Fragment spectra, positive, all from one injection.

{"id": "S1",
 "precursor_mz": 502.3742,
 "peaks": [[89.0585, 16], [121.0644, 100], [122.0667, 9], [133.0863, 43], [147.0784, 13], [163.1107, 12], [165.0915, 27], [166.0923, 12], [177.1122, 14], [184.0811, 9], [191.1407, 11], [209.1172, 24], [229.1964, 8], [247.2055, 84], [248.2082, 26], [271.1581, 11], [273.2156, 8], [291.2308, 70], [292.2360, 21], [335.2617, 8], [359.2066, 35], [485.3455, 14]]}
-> Fragment formulas: 247.2055 C17H27O+, 121.0644 C8H9O+. [M+NH4]+ of C27H48O7; a weak lead is CCCCCCCCCc1ccc(OCCOCCOCCOCCOCCOCCO)cc1 or something close to it. Likely class: Benzene and substituted derivatives. Observed at 6.4 min.
Ranked candidates for C27H48O7 [M+NH4]+: CCCCCCCCCc1ccc(OCCOCCOCCOCCOCCOCCO)cc1 (37%) | CCCCCCC(C)(C)c1ccc(OCCOCCOCCOCCOCCOCCO)cc1 (29%) | CCC(C)CCC(CC)c1ccc(OCCOCCOCCOCCOCCOCCO)cc1 (4%) | other (30%)

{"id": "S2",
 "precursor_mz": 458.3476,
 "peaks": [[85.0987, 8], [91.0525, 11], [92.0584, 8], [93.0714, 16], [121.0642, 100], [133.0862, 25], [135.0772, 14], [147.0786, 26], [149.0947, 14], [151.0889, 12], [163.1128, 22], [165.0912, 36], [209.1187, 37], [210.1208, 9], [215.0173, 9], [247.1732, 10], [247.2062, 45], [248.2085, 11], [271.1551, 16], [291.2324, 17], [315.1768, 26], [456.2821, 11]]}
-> Ion formula probably C25H48NO6+. This scan alone may not settle the call. Observed at 6.4 min.
Ranked candidates for C25H44O6 [M+NH4]+: CCCCCCCCCc1ccc(OCCOCCOCCOCCOCCO)cc1 (22%) | other (78%)

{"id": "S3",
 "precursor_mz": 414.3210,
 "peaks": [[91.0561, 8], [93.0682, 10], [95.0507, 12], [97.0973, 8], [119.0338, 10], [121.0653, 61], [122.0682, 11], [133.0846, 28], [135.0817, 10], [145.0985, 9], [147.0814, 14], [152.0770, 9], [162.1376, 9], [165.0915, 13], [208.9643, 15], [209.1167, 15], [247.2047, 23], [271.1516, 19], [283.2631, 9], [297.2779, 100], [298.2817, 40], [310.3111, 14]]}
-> Assigned ions: 297.2779 C19H37O2+, 209.1167 C12H17O3+, 121.0653 C8H9O+. Ion formula probably C23H44NO5+. Observed at 6.4 min.
Ranked candidates for C23H40O5 [M+NH4]+: nonoxynol 4, CCCCCCCCCc1ccc(OCCOCCOCCOCCO)cc1 (11%) | CC(C)CCCCCCc1ccc(OCCOCCOCCOCCO)cc1 (5%) | 2-[2-[2-(2-nonoxyethoxy)ethoxy]ethoxy]ethoxybenzene, CCCCCCCCCOCCOCCOCCOCCOc1ccccc1 (4%) | other (80%)

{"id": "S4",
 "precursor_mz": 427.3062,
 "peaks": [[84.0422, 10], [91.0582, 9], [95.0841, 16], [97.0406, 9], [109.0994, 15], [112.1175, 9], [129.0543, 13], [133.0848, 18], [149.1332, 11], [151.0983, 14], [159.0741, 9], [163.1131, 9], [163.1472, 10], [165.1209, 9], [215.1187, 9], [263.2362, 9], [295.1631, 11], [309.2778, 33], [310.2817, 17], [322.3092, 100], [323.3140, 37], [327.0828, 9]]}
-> By mass alone: 149.1332 C11H17+, 97.0406 C4H5N2O+. Observed at 6.5 min.

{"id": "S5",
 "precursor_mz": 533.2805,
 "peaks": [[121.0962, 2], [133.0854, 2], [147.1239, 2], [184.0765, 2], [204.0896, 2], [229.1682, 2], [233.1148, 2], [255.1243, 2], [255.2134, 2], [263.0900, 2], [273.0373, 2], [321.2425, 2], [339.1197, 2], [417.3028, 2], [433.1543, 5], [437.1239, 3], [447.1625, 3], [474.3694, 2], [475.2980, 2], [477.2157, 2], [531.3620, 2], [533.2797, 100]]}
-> By mass alone: 147.1239 C5H15N4O+, 121.0962 C4H13N2O2+. Observed at 7.0 min.

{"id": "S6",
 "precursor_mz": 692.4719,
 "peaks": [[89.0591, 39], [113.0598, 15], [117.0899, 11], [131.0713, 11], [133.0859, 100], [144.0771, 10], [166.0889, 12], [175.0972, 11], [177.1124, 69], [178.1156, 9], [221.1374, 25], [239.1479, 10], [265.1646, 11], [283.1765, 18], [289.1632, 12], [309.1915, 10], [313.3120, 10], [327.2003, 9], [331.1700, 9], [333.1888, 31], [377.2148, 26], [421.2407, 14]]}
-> By mass alone: 131.0713 C6H11O3+, 89.0591 C4H9O2+. Often a marker: 89.0591 (polyethylene glycol unit); isomers are possible. Observed at 7.5 min.

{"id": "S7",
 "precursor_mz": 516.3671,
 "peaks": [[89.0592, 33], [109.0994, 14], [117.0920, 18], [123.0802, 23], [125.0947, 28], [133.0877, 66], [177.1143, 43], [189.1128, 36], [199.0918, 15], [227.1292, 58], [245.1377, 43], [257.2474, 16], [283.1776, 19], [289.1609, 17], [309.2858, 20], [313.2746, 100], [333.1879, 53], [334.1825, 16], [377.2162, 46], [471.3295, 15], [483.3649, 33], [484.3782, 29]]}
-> By mass alone: 117.0920 C6H13O2+, 89.0592 C4H9O2+. Often a marker: 89.0592 (polyethylene glycol unit); isomers are possible. Observed at 7.7 min.

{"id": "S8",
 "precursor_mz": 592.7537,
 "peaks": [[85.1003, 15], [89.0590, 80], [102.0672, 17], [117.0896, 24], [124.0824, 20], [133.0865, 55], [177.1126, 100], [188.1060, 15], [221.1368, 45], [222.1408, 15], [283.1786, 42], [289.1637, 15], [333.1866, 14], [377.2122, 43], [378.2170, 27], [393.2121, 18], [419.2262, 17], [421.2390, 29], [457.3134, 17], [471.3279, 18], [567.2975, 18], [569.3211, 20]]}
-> By mass alone: 89.0590 C4H9O2+, 85.1003 C6H13+. Often a marker: 89.0590 (polyethylene glycol unit); isomers are possible. Observed at 7.9 min.

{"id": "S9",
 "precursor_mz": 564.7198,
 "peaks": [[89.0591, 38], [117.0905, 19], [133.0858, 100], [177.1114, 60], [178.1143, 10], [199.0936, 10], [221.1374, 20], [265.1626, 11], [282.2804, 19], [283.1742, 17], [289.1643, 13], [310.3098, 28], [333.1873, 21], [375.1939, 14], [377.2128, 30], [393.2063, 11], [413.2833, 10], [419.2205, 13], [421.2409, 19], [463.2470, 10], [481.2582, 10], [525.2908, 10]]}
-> By mass alone: 89.0591 C4H9O2+. Often a marker: 89.0591 (polyethylene glycol unit); isomers are possible. Observed at 7.9 min.

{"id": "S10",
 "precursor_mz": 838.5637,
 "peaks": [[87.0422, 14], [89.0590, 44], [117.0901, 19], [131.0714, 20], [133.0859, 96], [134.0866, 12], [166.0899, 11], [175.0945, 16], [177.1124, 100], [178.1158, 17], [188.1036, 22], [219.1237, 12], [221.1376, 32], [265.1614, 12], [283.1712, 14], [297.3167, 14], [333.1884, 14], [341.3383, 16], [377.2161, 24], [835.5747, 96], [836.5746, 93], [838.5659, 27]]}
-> By mass alone: 131.0714 C6H11O3+, 89.0590 C4H9O2+. Often a marker: 89.0590 (polyethylene glycol unit); isomers are possible. Observed at 8.0 min.

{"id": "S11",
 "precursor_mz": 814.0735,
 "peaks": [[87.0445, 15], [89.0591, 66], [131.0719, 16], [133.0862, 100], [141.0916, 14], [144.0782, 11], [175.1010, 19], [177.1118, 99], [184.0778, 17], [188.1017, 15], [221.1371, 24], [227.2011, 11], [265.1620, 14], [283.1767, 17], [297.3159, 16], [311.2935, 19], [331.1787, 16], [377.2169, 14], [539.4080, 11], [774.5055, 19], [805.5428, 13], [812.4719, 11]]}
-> By mass alone: 141.0916 C8H13O2+, 89.0591 C4H9O2+, 87.0445 C4H7O2+. Often a marker: 89.0591 (polyethylene glycol unit); isomers are possible. Observed at 8.0 min.

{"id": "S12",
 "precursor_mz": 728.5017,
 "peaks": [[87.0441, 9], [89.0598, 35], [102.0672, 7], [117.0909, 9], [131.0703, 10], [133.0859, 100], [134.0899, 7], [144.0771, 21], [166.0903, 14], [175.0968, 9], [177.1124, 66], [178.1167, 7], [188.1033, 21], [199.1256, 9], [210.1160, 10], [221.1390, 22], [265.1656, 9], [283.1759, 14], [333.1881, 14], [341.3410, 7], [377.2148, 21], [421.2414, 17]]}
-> By mass alone: 89.0598 C4H9O2+, 87.0441 C4H7O2+. Often a marker: 89.0598 (polyethylene glycol unit); isomers are possible. Observed at 8.0 min.

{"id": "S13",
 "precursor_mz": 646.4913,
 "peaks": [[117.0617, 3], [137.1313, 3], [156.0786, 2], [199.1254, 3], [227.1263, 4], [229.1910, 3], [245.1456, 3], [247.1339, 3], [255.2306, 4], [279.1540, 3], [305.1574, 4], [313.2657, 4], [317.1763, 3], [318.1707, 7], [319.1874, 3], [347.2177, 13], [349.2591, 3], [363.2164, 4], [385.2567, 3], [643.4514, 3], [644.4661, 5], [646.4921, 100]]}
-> No annotation. Observed at 8.4 min.

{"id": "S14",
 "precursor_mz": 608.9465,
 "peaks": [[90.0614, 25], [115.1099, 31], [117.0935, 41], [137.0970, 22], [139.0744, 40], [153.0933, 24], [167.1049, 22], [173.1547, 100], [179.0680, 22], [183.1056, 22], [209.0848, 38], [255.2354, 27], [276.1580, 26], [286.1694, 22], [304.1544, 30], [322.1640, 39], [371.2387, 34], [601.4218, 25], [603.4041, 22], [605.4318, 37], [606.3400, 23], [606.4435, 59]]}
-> By mass alone: 173.1547 C10H21O2+, 137.0970 C9H13O+. Observed at 8.5 min.

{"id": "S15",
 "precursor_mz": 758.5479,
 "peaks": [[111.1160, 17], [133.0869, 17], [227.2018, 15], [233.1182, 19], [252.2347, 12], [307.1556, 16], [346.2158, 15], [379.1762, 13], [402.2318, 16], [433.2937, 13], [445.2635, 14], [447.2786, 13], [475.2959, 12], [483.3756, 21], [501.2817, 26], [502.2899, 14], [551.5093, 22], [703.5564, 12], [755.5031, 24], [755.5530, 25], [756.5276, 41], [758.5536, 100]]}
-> By mass alone: 111.1160 C8H15+. Observed at 8.9 min.

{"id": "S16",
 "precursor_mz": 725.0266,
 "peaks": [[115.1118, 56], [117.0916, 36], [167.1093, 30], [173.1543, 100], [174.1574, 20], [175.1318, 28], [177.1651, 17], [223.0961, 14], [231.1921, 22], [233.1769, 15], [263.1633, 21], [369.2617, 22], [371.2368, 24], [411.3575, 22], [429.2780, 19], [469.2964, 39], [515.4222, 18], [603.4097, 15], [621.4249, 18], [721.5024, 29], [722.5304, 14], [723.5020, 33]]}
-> By mass alone: 173.1543 C10H21O2+, 117.0916 C6H13O2+. Observed at 9.1 min.

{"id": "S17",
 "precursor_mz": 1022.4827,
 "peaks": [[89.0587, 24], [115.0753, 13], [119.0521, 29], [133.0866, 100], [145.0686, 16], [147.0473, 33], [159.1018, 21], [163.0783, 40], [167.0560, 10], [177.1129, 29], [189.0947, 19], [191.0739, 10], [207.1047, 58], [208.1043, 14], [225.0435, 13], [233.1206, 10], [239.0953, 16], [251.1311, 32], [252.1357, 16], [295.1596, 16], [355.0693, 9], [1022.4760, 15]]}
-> Unknown. Observed at 9.2 min.

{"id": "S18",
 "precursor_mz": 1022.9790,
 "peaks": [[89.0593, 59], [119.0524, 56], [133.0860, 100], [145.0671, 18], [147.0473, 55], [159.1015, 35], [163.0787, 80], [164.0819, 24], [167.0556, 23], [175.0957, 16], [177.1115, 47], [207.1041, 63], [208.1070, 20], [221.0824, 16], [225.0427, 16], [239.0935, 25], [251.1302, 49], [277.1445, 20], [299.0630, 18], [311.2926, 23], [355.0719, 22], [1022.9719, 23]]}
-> By mass alone: 89.0593 C4H9O2+. Often a marker: 89.0593 (polyethylene glycol unit); isomers are possible. Observed at 9.2 min.

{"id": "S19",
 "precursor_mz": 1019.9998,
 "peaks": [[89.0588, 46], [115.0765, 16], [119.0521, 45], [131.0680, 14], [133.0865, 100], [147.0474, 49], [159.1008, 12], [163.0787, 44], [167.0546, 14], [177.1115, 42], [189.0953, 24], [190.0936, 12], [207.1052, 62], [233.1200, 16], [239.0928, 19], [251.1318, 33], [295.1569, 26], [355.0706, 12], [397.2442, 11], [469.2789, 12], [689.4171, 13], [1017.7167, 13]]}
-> By mass alone: 89.0588 C4H9O2+. Often a marker: 89.0588 (polyethylene glycol unit); isomers are possible. Observed at 9.2 min.

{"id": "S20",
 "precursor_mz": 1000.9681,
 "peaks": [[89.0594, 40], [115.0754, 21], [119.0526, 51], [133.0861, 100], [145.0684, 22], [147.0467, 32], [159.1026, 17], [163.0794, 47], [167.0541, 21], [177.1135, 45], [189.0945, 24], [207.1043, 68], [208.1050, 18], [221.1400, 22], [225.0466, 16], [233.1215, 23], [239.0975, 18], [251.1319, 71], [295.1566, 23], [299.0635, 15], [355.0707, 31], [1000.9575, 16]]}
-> By mass alone: 159.1026 C8H15O3+, 89.0594 C4H9O2+. Often a marker: 89.0594 (polyethylene glycol unit); isomers are possible. Observed at 9.3 min.

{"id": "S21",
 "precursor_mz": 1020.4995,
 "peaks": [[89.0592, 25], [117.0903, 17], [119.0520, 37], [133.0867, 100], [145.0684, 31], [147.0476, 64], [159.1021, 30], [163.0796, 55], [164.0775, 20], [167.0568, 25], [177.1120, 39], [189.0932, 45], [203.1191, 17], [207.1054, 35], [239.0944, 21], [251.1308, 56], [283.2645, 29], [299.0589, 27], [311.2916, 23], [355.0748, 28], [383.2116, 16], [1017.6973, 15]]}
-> By mass alone: 159.1021 C8H15O3+, 89.0592 C4H9O2+. Often a marker: 89.0592 (polyethylene glycol unit); isomers are possible. Observed at 9.3 min.

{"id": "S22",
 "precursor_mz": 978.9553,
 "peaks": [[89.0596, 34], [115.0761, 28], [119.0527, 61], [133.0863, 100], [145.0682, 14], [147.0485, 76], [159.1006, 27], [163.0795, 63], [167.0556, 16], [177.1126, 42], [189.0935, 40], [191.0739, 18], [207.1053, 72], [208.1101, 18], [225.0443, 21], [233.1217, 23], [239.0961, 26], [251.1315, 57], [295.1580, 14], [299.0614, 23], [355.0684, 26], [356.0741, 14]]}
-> By mass alone: 115.0761 C6H11O2+, 89.0596 C4H9O2+. Often a marker: 89.0596 (polyethylene glycol unit); isomers are possible. Observed at 9.3 min.

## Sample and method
Organism: Homo sapiens
MS platform: maXis
Preparation in this study: Skin sampled with 50% ethanol-soaked cotton swabs, extracted with 100% methanol, internal standards sulfamethizole and sulfachloropyridazine; reverse-phase C18 LC-MS, ESI positive, maXis Impact HD.
Run details: clinical group: transplant recipients, chronic illness; method: reverse phase C18, ESI positive, maXis Impact HD; extract: methanol 100%; treatment: immunosuppressant therapy after organ transplant; side: Left; time: clinic visit; material: hand skin swab
Study: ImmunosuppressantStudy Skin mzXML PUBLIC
